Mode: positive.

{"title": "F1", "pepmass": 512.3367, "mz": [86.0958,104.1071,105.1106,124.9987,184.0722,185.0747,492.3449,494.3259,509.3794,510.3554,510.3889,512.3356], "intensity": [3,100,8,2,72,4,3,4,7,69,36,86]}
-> Tentatively the lipid LPC 16:0;O (C24H50NO8P, [M+H]+). It comes off at 346 s. CE 20.
Assigned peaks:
- 104.1071 C5H14NO+
- 184.0722 C5H15NO4P+
- 494.3259 C24H49NO7P+ loss of H2O
- 512.3356 C24H51NO8P+ precursor

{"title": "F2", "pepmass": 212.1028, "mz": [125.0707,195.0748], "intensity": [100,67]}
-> C9H14N3O3+; most likely C9H13N3O3 as [M+H]+. No structure assigned. It comes off at 356 s. CE 20.
Assigned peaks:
- 125.0707 C6H9N2O+ loss of C3H5NO2
- 195.0748 C9H11N2O3+ loss of NH3

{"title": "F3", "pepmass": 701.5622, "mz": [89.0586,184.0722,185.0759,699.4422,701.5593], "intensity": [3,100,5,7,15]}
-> Probably SM 34:2;O2, C39H77N2O6P, as [M+H]+. A better scan would help confirm this. It comes off at 360 s. CE 20.
Assigned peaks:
- 184.0722 C5H15NO4P+
- 701.5593 C39H78N2O6P+ precursor

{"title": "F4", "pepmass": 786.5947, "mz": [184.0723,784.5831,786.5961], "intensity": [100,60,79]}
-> Ion formula C44H85NO8P+; adduct and structure open. Class: Glycerophospholipids. A better scan would help confirm this. It comes off at 362 s. CE 20.
Assigned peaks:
- 184.0723 C5H15NO4P+
- 786.5961 C44H85NO8P+ precursor

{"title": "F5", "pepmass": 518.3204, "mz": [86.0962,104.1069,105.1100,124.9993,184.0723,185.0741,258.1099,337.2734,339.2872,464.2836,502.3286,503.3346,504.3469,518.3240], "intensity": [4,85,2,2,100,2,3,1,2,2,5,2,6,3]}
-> C26H49NO7P+; most likely C26H48NO7P as [M+H]+. No structure assigned. Class: Glycerophospholipids. It comes off at 371 s. CE 20.
Assigned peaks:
- 86.0962 C5H12N+
- 104.1069 C5H14NO+
- 184.0723 C5H15NO4P+
- 518.3240 C26H49NO7P+ precursor

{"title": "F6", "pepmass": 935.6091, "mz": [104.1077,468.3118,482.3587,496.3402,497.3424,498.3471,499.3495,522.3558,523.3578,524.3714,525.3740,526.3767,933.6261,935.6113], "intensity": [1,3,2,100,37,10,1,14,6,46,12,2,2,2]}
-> Tentatively the lipid LPC 14:0 (C22H46NO7P, [2M+H]+). This ion alone may not settle the call. It comes off at 347 s. CE 20.
Assigned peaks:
- 522.3558 C26H53NO7P+
- 524.3714 C26H55NO7P+
- 935.6113 C44H93N2O14P2+ precursor

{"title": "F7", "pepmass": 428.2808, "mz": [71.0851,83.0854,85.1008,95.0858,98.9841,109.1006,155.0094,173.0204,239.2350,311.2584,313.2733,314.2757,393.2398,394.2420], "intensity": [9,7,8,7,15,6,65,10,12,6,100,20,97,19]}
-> Ion formula C19H43NO7P+; adduct and structure open. It comes off at 374 s. CE 20.
Assigned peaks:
- 71.0851 C5H11+
- 83.0854 C6H11+
- 85.1008 C6H13+
- 95.0858 C7H11+
- 98.9841 H4O4P+
- 109.1006 C8H13+
- 155.0094 C3H8O5P+
- 173.0204 C3H10O6P+
- 239.2350 C16H31O+
- 393.2398 C19H38O6P+ loss of H2O + NH3

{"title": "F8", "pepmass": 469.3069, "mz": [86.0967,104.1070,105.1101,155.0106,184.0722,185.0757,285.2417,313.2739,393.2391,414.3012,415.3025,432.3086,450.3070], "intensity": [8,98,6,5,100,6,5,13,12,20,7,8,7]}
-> Ion formula C22H47NO7P+; adduct and structure open. What was isolated is the M+1 isotope of that ion. It comes off at 364 s. CE 20.

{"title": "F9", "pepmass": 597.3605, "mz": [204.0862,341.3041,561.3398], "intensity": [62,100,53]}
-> Best ion formula, uncertain: C32H53O10+. This ion alone may not settle the call. It comes off at 364 s. CE 20.
Assigned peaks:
- 341.3041 C21H41O3+
- 561.3398 C32H49O8+ loss of 2 H2O

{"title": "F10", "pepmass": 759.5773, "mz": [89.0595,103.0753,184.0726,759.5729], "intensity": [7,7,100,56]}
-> Best ion formula, uncertain: C42H81NO8P+. What was isolated is the M+1 isotope of that ion. It comes off at 361 s. CE 20.

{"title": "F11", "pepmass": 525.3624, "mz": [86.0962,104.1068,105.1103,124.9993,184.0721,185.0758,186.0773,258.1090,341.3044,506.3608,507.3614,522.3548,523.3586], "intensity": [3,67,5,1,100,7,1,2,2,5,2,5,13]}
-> Best ion formula, uncertain: C25H54N2O7P+. It comes off at 366 s. CE 20.
Assigned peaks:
- 104.1068 C5H14NO+
- 184.0721 C5H15NO4P+

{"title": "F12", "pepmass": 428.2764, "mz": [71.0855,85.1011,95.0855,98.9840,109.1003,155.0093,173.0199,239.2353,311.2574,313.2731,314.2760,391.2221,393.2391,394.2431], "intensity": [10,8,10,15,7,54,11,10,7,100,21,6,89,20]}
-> Ion formula C19H43NO7P+; adduct and structure open. This ion alone may not settle the call. It comes off at 355 s. CE 20.
Assigned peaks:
- 71.0855 C5H11+
- 85.1011 C6H13+
- 95.0855 C7H11+
- 98.9840 H4O4P+
- 109.1003 C8H13+
- 155.0093 C3H8O5P+
- 173.0199 C3H10O6P+
- 239.2353 C16H31O+
- 393.2391 C19H38O6P+ loss of H2O + NH3

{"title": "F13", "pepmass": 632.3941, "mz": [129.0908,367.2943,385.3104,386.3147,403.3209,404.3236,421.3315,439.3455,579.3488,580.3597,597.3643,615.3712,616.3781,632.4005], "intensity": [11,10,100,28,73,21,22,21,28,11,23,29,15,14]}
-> Best ion formula, uncertain: C32H58NO11+. Class: Steroids and steroid derivatives. It comes off at 366 s. CE 20.
Assigned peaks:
- 129.0908 C7H13O2+
- 403.3209 C26H43O3+
- 421.3315 C26H45O4+
- 579.3488 C32H51O9+ loss of 2 H2O + NH3
- 597.3643 C32H53O10+ loss of H2O + NH3
- 615.3712 C32H55O11+ loss of NH3
- 632.4005 C32H58NO11+ precursor

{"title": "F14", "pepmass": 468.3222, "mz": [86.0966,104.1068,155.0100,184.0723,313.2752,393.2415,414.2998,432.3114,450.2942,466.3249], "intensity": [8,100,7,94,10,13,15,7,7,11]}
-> Best ion formula, uncertain: C23H51NO4PS+. It comes off at 388 s. CE 20.
Candidates, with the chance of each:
- 0.17 CCCCCCCCCCCCCCCCSCCOP(=O)([O-])OCC[N+](C)(C)C as [M+H]+
- 0.06 CCCCCCCCCCCCCCCSCCCOP(=O)(O)OCC[N+](C)(C)C as [M+H]+
- 0.77 other
Assigned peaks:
- 86.0966 C5H12N+
- 104.1068 C5H14NO+
- 184.0723 C5H15NO4P+

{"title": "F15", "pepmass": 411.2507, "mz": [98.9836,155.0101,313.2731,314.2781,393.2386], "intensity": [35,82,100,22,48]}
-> Probably LPA 16:0, C19H39O7P, as [M+H]+. It comes off at 350 s. CE 20.
Assigned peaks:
- 98.9836 H4O4P+
- 155.0101 C3H8O5P+
- 313.2731 C19H37O3+ loss of H3PO4
- 393.2386 C19H38O6P+ loss of H2O

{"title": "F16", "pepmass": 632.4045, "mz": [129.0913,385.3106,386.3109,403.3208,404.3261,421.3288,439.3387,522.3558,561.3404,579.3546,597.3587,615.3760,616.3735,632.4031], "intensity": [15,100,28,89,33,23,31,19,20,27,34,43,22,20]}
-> Best ion formula, uncertain: C32H58NO11+. It comes off at 368 s. CE 20.
Assigned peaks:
- 129.0913 C7H13O2+
- 403.3208 C26H43O3+
- 421.3288 C26H45O4+
- 439.3387 C26H47O5+
- 561.3404 C32H49O8+ loss of H9NO3
- 579.3546 C32H51O9+ loss of 2 H2O + NH3
- 597.3587 C32H53O10+ loss of H2O + NH3
- 615.3760 C32H55O11+ loss of NH3
- 616.3735 C31H54NO11+ loss of CH4
- 632.4031 C32H58NO11+ precursor

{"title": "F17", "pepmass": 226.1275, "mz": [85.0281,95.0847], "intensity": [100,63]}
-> [M+NH4]+ of C8H16O6; a weak lead is Eleutheroside C, CCOC1OC(CO)C(O)C(O)C1O or something close to it. A better scan would help confirm this. It comes off at 388 s. CE 20.
Candidates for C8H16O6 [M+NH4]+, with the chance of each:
- 0.58 Eleutheroside C, CCOC1OC(CO)C(O)C(O)C1O
- 0.04 5-ethoxy-2-(hydroxymethyl)oxane-3,4,5-triol, CCOC1(O)COC(CO)C(O)C1O
- 0.38 other
Assigned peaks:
- 85.0281 C4H5O2+
- 95.0847 C7H11+

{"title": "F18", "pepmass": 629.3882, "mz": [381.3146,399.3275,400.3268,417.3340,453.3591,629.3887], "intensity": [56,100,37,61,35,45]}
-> Best ion formula, uncertain: C33H57O11+. It comes off at 353 s. CE 20.
Assigned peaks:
- 399.3275 C27H43O2+
- 417.3340 C27H45O3+
- 453.3591 C27H49O5+
- 629.3887 C33H57O11+ precursor

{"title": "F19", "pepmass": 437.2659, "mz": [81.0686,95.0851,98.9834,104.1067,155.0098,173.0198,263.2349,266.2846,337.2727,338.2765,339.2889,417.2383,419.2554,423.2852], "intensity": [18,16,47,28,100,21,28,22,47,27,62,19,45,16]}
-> C21H42O7P+; most likely C21H41O7P as [M+H]+. No structure assigned. It comes off at 359 s. CE 20.
Assigned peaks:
- 81.0686 C6H9+
- 95.0851 C7H11+
- 98.9834 H4O4P+
- 155.0098 C3H8O5P+
- 173.0198 C3H10O6P+
- 263.2349 C18H31O+
- 337.2727 C21H37O3+ loss of H5O4P
- 339.2889 C21H39O3+ loss of H3PO4
- 419.2554 C21H40O6P+ loss of H2O

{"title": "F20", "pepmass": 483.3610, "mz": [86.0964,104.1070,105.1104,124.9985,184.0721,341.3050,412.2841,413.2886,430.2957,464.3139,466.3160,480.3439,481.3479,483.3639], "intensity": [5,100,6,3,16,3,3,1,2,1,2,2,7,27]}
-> Probably LPC O-16:0, C24H52NO6P, as [M+H]+. What was isolated is the M+1 isotope of that ion. It comes off at 361 s. CE 20.

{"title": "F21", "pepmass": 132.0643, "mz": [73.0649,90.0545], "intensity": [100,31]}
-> C5H10NO3+; most likely C5H9NO3 as [M+H]+. No structure assigned. It comes off at 364 s. CE 20.
Candidates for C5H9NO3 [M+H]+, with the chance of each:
- 0.11 N-Acetyl-beta-alanine, CC(=O)NCCC(=O)O
- 0.06 2-(1-hydroxyethenylamino)propanoic acid, C=C(O)NC(C)C(=O)O
- 0.83 other
Assigned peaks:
- 73.0649 C4H9O+ loss of CHNO2
- 90.0545 C3H8NO2+ loss of C2H2O

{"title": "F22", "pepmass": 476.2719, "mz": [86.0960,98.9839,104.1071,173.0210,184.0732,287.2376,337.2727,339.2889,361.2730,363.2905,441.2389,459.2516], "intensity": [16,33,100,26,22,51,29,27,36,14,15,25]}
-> Tentatively the lipid LPE 16:0 (C21H44NO7P, [M+Na]+). This ion alone may not settle the call. It comes off at 348 s. CE 20.
Assigned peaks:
- 86.0960 C5H12N+
- 104.1071 C5H14NO+
- 287.2376 C20H31O+
- 337.2727 C19H38NaO3+
- 339.2889 C19H40NaO3+
- 459.2516 C21H41NaO7P+ loss of NH3

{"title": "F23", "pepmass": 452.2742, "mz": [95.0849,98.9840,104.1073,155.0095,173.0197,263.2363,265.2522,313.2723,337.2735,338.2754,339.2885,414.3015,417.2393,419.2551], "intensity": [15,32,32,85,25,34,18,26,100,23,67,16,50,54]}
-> Best ion formula, uncertain: C21H43NO7P+. This ion alone may not settle the call. It comes off at 349 s. CE 20.
Assigned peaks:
- 95.0849 C7H11+
- 98.9840 H4O4P+
- 155.0095 C3H8O5P+
- 173.0197 C3H10O6P+
- 263.2363 C18H31O+
- 265.2522 C18H33O+
- 313.2723 C19H37O3+
- 417.2393 C21H38O6P+ loss of H2O + NH3

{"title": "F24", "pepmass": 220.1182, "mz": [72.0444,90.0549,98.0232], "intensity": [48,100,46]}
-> [M+H]+ of C9H17NO5; best candidate, uncertain: pantothenic acid, CC(C)(CO)C(O)C(=O)NCCC(=O)O. It comes off at 358 s. CE 20.
Candidates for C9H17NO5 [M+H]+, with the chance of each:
- 0.64 pantothenic acid, CC(C)(CO)C(O)C(=O)NCCC(=O)O
- 0.03 3-[(2,4-dihydroxy-4-methylpentanoyl)amino]propanoic acid, CC(C)(O)CC(O)C(=O)NCCC(=O)O
- 0.03 3-[(3,5-dihydroxy-3-methylpentanoyl)amino]propanoic acid, CC(O)(CCO)CC(=O)NCCC(=O)O
- 0.30 other
Assigned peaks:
- 72.0444 C3H6NO+
- 90.0549 C3H8NO2+
- 98.0232 C4H4NO2+

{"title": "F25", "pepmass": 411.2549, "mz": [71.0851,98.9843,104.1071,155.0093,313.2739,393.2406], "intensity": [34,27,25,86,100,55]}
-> Tentatively the lipid LPA 16:0 (C19H39O7P, [M+H]+). It comes off at 381 s. CE 20.
Assigned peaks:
- 71.0851 C5H11+
- 98.9843 H4O4P+
- 155.0093 C3H8O5P+
- 313.2739 C19H37O3+ loss of H3PO4
- 393.2406 C19H38O6P+ loss of H2O

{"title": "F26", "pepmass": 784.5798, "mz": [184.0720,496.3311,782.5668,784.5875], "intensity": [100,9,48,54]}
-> C44H83NO8P+; most likely C44H82NO8P as [M+H]+. No structure assigned. It comes off at 386 s. CE 20.
Assigned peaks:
- 184.0720 C5H15NO4P+
- 784.5875 C44H83NO8P+ precursor

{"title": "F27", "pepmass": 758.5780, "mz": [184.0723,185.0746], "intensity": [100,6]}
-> C42H81NO8P+; most likely C42H80NO8P as [M+H]+. No structure assigned. It comes off at 383 s. CE 20.
Assigned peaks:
- 184.0723 C5H15NO4P+

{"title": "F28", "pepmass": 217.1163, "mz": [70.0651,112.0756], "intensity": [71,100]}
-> Likely 2,5-Bis(acetylamino)pentanoic acid, CC(=O)NCCCC(NC(C)=O)C(=O)O (C9H16N2O4, [M+H]+). A better scan would help confirm this. It comes off at 382 s. CE 20.
Candidates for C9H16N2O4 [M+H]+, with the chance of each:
- 0.81 2,5-Bis(acetylamino)pentanoic acid, CC(=O)NCCCC(NC(C)=O)C(=O)O
- 0.19 other
Assigned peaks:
- 70.0651 C4H8N+
- 112.0756 C6H10NO+

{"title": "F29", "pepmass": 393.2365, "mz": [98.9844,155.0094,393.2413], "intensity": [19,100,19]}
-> Ion formula C19H38O6P+; adduct and structure open. It comes off at 382 s. CE 20.
Assigned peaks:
- 98.9844 H4O4P+
- 155.0094 C3H8O5P+
- 393.2413 C19H38O6P+ precursor

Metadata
Sample origin: Homo sapiens
MS platform: Bruker Impact II QqTOF
This injection: method: HILIC; SeQuant ZIC-pHILIC Column; Bruker Impact II QqTOF; material: serum; clinical group: decompensated NAFLD-related cirrhosis; chromatography: HILIC; SeQuant ZIC-pHILIC Column
Project: Cirrhosis-related metabolomics study
